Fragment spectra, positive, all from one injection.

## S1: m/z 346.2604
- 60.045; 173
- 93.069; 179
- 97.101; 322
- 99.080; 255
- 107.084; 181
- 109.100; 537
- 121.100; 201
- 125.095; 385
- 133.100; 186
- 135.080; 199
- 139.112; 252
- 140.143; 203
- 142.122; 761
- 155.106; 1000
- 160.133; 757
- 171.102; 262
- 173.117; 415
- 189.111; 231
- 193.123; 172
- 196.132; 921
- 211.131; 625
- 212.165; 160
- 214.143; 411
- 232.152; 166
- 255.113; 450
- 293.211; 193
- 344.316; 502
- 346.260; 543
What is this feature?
Likely formula C18H35NO5 ([M+H]+, ion C18H36NO5+). This scan alone may not settle the call. tR 274 s.
Assigned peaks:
  346.260: C18H36NO5+ (precursor)
  293.211: C18H29O3+
  232.152: C11H22NO4+
  214.143: C11H20NO3+
  212.165: C12H22NO2+
  189.111: C9H17O4+
  173.117: C9H17O3+
  171.102: C9H15O3+
  160.133: C8H18NO2+
  155.106: C9H15O2+
  142.122: C8H16NO+
  140.143: C9H18N+
  139.112: C9H15O+
  135.080: C9H11O+
  133.100: C10H13+
  125.095: C8H13O+
  121.100: C9H13+
  109.100: C8H13+
  107.084: C8H11+
  99.080: C6H11O+
  97.101: C7H13+
  93.069: C7H9+
  60.045: C2H6NO+

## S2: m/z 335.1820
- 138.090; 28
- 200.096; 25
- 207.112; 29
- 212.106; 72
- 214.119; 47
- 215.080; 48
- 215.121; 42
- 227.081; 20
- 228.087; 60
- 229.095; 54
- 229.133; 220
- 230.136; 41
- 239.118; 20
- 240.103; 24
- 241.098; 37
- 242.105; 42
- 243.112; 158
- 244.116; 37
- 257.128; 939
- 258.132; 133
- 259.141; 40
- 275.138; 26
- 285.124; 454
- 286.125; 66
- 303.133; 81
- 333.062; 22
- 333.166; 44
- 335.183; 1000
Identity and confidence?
Ion formula probably C17H28NaO5+. This scan alone may not settle the call. Much of the strong signal is not assigned to this ion. tR 265 s.

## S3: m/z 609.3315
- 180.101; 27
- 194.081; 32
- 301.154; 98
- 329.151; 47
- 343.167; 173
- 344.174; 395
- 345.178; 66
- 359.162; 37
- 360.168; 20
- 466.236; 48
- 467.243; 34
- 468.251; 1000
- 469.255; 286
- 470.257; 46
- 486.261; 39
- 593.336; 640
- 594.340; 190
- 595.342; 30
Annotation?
Likely formula C33H44N4O7 ([M+H]+, ion C33H45N4O7+). This scan alone may not settle the call. tR 269 s.
Assigned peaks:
  344.174: C22H22N3O+

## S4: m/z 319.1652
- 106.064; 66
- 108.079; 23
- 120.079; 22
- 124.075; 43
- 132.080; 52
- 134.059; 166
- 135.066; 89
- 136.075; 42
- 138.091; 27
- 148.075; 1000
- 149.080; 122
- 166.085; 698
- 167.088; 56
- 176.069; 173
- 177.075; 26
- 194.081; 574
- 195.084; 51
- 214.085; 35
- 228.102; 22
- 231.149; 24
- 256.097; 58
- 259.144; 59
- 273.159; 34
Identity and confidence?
Likely formula C17H22N2O4 ([M+H]+, ion C17H23N2O4+). tR 260 s.
Assigned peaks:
  259.144: C15H19N2O2+
  256.097: C15H14NO3+
  194.081: C10H12NO3+
  176.069: C10H10NO2+
  166.085: C9H12NO2+
  148.075: C9H10NO+
  136.075: C8H10NO+
  135.066: C5H11O4+
  134.059: C8H8NO+
  132.080: C9H10N+
  124.075: C7H10NO+
  106.064: C7H8N+

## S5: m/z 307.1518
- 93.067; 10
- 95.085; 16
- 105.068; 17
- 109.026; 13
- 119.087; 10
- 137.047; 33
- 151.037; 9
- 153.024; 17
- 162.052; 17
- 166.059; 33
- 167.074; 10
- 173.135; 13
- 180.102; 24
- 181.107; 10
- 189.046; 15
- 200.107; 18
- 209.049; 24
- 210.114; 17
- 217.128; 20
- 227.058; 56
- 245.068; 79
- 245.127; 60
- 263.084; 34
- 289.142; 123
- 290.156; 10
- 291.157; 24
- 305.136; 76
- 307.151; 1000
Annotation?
Ion formula probably C15H24NaO5+. This scan alone may not settle the call. tR 245 s.

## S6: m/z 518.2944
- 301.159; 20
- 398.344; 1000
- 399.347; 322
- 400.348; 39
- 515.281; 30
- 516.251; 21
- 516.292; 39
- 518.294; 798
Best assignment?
Ion formula probably C27H45NNaO5S+. Much of the strong signal is not assigned to this ion. tR 277 s.

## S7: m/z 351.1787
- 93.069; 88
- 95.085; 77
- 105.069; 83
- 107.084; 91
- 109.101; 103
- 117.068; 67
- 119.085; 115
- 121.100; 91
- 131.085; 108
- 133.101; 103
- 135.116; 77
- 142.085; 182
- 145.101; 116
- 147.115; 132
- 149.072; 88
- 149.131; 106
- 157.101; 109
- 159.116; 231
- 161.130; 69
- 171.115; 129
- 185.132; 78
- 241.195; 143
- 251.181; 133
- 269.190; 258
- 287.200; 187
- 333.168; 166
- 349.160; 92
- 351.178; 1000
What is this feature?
Likely formula C17H28O6 ([M+Na]+, ion C17H28NaO6+). This scan alone may not settle the call. tR 255 s.
Assigned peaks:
  351.178: C17H28NaO6+ (precursor)
  333.168: C17H26NaO5+
  185.132: C14H17+
  159.116: C12H15+
  157.101: C12H13+
  145.101: C11H13+
  135.116: C10H15+
  133.101: C10H13+
  131.085: C10H11+
  121.100: C9H13+
  119.085: C9H11+
  109.101: C8H13+
  105.069: C8H9+
  95.085: C7H11+
  93.069: C7H9+

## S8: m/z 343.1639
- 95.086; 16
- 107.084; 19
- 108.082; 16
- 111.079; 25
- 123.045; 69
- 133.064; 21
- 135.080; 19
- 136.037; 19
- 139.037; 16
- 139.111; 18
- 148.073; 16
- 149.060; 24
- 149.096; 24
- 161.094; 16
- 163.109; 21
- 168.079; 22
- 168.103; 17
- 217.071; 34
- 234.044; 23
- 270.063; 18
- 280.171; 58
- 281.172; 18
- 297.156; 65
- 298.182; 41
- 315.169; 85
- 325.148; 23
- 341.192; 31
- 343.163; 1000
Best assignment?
Ion formula probably C17H24N2NaO4+. This scan alone may not settle the call. tR 269 s.
Assigned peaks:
  343.163: C17H24N2NaO4+ (precursor)
  325.148: C17H22N2NaO3+
  315.169: C16H24N2NaO3+
  297.156: C16H22N2NaO2+
  168.103: C9H14NO2+
  149.096: C10H13O+
  149.060: C9H9O2+
  139.111: C9H15O+
  136.037: C5H7NNaO2+
  135.080: C9H11O+
  123.045: C7H7O2+
  95.086: C7H11+

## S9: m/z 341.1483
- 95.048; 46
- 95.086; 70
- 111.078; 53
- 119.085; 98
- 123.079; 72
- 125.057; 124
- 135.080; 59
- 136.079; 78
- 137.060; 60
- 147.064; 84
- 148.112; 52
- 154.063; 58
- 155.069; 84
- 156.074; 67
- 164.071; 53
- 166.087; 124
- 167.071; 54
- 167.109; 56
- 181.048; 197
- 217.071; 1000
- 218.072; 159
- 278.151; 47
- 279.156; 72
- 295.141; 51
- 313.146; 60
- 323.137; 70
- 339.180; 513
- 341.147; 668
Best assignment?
Ion formula probably C17H22N2NaO4+. This scan alone may not settle the call. tR 262 s.
Assigned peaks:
  341.147: C17H22N2NaO4+ (precursor)
  323.137: C17H20N2NaO3+
  295.141: C16H20N2NaO2+
  167.071: C9H11O3+
  166.087: C9H12NO2+
  164.071: C9H10NO2+
  148.112: C10H14N+
  147.064: C6H11O4+
  137.060: C8H9O2+
  135.080: C9H11O+
  125.057: C5H10NaO2+
  95.086: C7H11+

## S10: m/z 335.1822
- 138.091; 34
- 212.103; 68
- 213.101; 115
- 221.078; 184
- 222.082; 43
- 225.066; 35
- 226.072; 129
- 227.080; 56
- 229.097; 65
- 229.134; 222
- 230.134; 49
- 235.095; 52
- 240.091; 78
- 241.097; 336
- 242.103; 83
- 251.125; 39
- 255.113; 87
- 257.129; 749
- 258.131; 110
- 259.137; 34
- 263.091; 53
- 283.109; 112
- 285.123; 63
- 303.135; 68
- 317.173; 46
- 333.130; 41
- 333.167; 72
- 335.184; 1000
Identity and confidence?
Ion formula probably C17H28NaO5+. This scan alone may not settle the call. Much of the strong signal is not assigned to this ion. tR 264 s.

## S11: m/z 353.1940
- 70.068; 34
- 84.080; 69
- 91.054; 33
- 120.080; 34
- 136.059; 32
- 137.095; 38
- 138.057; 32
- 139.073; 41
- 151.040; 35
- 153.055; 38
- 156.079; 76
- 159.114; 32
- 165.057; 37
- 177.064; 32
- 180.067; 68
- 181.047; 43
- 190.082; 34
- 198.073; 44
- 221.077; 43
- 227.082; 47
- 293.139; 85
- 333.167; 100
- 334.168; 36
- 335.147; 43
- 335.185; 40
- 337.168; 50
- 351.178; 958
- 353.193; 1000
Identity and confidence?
Ion formula probably C17H30NaO6+. The call may need more than this one scan. tR 229 s.

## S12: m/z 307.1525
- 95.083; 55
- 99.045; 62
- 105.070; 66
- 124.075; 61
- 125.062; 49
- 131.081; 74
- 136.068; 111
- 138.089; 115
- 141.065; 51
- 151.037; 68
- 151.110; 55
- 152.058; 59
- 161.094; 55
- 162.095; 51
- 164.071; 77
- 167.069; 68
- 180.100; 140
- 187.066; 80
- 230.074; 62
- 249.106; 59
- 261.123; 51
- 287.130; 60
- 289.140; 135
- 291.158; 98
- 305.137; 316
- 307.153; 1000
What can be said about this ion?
Ion formula probably C15H24NaO5+. This scan alone may not settle the call. tR 235 s.

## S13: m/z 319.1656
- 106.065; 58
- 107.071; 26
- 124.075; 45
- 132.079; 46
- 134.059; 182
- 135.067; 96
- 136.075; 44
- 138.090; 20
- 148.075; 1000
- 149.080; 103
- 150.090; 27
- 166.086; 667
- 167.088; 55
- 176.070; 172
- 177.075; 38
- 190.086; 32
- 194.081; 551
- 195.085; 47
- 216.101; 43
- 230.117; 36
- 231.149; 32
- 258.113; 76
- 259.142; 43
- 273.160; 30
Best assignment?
Likely formula C17H22N2O4 ([M+H]+, ion C17H23N2O4+). tR 262 s.
Assigned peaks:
  259.142: C15H19N2O2+
  258.113: C15H16NO3+
  216.101: C13H14NO2+
  194.081: C10H12NO3+
  176.070: C10H10NO2+
  166.086: C9H12NO2+
  148.075: C9H10NO+
  136.075: C8H10NO+
  134.059: C8H8NO+
  132.079: C9H10N+
  124.075: C7H10NO+
  106.065: C7H8N+

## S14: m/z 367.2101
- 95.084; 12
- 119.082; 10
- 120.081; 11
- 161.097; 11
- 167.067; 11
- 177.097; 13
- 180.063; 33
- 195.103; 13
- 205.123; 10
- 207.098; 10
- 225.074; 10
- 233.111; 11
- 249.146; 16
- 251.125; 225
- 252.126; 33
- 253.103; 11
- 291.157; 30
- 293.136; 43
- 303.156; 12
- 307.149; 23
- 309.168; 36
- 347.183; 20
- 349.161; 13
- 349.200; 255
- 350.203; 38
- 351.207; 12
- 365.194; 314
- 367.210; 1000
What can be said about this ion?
Ion formula probably C20H31O6+. tR 261 s.
Assigned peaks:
  367.210: C20H31O6+ (precursor)
  349.200: C20H29O5+
  309.168: C17H25O5+
  293.136: C16H21O5+
  291.157: C17H23O4+
  251.125: C14H19O4+
  249.146: C15H21O3+
  195.103: C11H15O3+

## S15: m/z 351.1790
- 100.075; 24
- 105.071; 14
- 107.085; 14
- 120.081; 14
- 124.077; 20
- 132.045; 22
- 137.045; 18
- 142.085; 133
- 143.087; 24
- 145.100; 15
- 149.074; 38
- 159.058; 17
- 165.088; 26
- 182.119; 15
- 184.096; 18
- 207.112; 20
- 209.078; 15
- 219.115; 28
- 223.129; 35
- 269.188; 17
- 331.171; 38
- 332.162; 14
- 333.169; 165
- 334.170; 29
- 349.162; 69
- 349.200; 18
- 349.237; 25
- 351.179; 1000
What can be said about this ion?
Ion formula probably C17H28NaO6+. This scan alone may not settle the call. tR 253 s.

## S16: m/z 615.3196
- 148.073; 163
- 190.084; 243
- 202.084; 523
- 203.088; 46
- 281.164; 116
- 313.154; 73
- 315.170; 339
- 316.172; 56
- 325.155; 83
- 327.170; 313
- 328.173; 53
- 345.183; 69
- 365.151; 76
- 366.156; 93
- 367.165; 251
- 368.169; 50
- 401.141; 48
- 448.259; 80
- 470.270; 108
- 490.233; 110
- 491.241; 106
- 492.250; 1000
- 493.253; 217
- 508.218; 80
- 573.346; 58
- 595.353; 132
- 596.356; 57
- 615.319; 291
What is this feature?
Likely formula C33H44N4O6 ([M+Na]+, ion C33H44N4NaO6+). Likely class: Tetrapyrroles and derivatives. tR 280 s.
Assigned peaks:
  615.319: C33H44N4NaO6+ (precursor)
  366.156: C22H21N3NaO+
  148.073: C7H11NNaO+
Candidates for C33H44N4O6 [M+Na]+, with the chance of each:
  Urobilinogen, CCC1=C(C)C(Cc2[nH]c(Cc3[nH]c(CC4NC(=O)C(C)=C4CC)c(C)c3CCC(=O)O)c(CCC(=O)O)c2C)NC1=O (48%)
  CCC1=C(C)C(Cc2[nH]c(Cc3[nH]c(CC4NC(=O)C(CC)=C4C)c(C)c3CCC(=O)O)c(CCC(=O)O)c2C)NC1=O (5%)
  none of these (47%)

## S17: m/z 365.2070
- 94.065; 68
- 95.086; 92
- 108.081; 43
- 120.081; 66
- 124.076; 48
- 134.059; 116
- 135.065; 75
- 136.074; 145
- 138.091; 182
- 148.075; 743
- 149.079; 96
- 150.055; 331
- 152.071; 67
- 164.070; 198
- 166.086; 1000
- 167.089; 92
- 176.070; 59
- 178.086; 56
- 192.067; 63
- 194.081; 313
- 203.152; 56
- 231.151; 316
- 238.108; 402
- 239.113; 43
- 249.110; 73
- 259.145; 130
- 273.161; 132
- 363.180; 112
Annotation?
Ion formula probably C19H29N2O5+. This scan alone may not settle the call. tR 281 s.
Assigned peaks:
  273.161: C16H21N2O2+
  259.145: C15H19N2O2+
  249.110: C14H17O4+
  238.108: C12H16NO4+
  231.151: C14H19N2O+
  203.152: C13H19N2+
  194.081: C10H12NO3+
  178.086: C10H12NO2+
  176.070: C10H10NO2+
  166.086: C9H12NO2+
  164.070: C9H10NO2+
  152.071: C8H10NO2+
  150.055: C8H8NO2+
  148.075: C9H10NO+
  138.091: C8H12NO+
  136.074: C8H10NO+
  135.065: C5H11O4+
  134.059: C8H8NO+
  124.076: C7H10NO+
  120.081: C8H10N+
  108.081: C7H10N+
  95.086: C7H11+
  94.065: C6H8N+

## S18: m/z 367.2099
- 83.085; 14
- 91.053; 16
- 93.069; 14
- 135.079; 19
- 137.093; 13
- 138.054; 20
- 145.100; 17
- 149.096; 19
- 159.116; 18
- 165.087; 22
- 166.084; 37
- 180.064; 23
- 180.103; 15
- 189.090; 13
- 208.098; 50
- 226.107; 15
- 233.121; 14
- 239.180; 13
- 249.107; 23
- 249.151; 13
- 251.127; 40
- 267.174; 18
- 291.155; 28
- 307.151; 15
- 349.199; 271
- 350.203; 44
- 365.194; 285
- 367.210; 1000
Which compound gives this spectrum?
Ion formula probably C18H32NaO6+. tR 259 s.

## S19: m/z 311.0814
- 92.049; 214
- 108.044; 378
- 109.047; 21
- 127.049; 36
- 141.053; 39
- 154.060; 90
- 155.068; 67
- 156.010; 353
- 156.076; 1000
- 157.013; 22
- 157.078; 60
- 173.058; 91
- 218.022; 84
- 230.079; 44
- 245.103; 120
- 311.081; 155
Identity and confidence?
Likely Sulfadimethoxine, COc1cc(NS(=O)(=O)c2ccc(N)cc2)nc(OC)n1 (C12H14N4O4S, [M+H]+). Likely class: Benzene and substituted derivatives. tR 267 s.
Assigned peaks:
  311.081: C12H15N4O4S+ (precursor)
  245.103: C12H13N4O2+
  218.022: C6H8N3O4S+
  156.076: C6H10N3O2+
  156.010: C6H6NO2S+
  154.060: C6H8N3O2+
  108.044: C6H6NO+
  92.049: C6H6N+
Candidates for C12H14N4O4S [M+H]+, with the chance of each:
  Sulfadimethoxine, COc1cc(NS(=O)(=O)c2ccc(N)cc2)nc(OC)n1 (79%)
  sulphamoprine, COc1cc(OC)nc(NS(=O)(=O)c2ccc(N)cc2)n1 (9%)
  Sulfadoxine, COc1ncnc(NS(=O)(=O)c2ccc(N)cc2)c1OC (5%)
  none of these (7%)

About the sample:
Source: Homo sapiens
Mass spectrometer: maXis
Preparation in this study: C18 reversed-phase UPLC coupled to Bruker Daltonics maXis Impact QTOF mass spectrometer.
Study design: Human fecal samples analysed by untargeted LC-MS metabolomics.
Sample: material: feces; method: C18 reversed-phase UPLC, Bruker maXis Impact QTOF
Project: ONR - Human- QTOF
Keywords: human, fecal
Repository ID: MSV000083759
